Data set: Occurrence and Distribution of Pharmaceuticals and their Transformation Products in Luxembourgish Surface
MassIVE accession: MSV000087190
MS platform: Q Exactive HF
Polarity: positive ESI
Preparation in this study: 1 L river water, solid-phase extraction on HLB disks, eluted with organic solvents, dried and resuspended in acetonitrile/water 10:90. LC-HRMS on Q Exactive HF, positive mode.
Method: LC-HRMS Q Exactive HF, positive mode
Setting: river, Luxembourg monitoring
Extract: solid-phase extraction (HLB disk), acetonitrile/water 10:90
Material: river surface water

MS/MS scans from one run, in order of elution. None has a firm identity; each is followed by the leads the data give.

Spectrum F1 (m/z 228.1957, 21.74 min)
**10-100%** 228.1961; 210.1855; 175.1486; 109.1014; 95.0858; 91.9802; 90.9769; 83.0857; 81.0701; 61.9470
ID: Ion C13H26NO2+, likely [M+H]+ of C13H25NO2; structure open. Confidence 0.79.
Structure candidates for C13H25NO2 [M+H]+, most likely first: 1-(heptan-2-ylamino)cyclopentane-1-carboxylic acid, CCCCCC(C)NC1(C(=O)O)CCCC1 0.16; other 0.84

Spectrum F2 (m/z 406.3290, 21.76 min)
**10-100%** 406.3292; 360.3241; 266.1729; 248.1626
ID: Tentative composition C23H45NNaO3+. Confidence 0.51.

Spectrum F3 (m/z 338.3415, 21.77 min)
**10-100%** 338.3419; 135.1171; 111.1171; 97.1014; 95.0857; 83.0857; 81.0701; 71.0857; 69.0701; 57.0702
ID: Ion C22H44NO+, likely [M+H]+ of C22H43NO; structure open. Likely class: Fatty Acyls. Confidence 0.95.

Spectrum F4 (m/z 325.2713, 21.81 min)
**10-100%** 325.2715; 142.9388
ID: Tentative composition C18H38NaO3+. This ion alone may not settle the call.

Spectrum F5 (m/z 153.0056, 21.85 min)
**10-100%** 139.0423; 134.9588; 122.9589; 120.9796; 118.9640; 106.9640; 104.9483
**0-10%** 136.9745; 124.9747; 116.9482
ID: Likely inorganic or metal-containing ion. Confidence 0.80.

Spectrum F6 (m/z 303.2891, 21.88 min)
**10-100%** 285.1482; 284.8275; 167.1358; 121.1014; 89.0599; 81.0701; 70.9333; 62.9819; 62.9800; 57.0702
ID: Tentative composition C18H39O3+. A better scan would help confirm this.

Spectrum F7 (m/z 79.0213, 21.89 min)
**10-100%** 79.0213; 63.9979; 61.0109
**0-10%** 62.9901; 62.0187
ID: Dimethyl sulfoxide, C[S+](C)[O-]; C2H6OS, [M+H]+. No standard was run. Confidence 0.90.
Structure candidates for C2H6OS [M+H]+, most likely first: Dimethyl sulfoxide, C[S+](C)[O-] 0.90; other 0.10

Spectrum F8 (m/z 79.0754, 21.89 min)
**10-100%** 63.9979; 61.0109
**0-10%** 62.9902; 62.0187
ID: Tentative composition C3H11O2+. This ion alone may not settle the call.

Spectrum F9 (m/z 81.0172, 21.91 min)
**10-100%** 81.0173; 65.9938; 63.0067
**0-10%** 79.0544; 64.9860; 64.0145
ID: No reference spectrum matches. No formula scored well. Mass differences fit H2O to 63.0067.

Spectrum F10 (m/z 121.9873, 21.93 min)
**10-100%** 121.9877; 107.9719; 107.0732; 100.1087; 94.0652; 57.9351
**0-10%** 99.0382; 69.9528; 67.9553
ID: Likely inorganic or metal-containing ion. Confidence 0.80.

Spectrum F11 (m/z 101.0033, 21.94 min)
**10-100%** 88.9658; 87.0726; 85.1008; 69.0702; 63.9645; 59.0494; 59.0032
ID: Composition C2H6NaOS+; not identified further. This ion alone may not settle the call.

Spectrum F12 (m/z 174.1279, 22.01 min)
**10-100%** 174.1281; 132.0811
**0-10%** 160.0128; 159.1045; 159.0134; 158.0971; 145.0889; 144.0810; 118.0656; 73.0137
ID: Tentatively 2,2,4-Trimethyl-1,2-dihydroquinoline, CC1=CC(C)(C)Nc2ccccc21 (C12H15N, [M+H]+). Confidence 0.68.
Structure candidates for C12H15N [M+H]+, most likely first: 2,2,4-Trimethyl-1,2-dihydroquinoline, CC1=CC(C)(C)Nc2ccccc21 0.68; other 0.32

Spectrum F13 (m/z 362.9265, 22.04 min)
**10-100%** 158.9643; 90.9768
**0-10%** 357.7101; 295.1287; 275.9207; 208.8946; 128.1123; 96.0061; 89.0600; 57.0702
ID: Reads as salt cluster ion (C5H5O10Na6+). Confidence 0.94.

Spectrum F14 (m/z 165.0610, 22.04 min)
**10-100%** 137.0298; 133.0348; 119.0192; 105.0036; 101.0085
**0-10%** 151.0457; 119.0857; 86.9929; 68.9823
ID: Reads as magnesium adduct ion (MgC4H13O5+). Confidence 0.94.

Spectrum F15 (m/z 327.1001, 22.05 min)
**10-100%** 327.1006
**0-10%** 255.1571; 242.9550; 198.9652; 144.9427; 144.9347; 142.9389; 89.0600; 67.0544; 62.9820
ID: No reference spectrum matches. No formula scored well. Small ions: 89.0600 C4H9O2+, 67.0544 C5H7+. Possible markers: 89.0600 (polyethylene glycol unit).
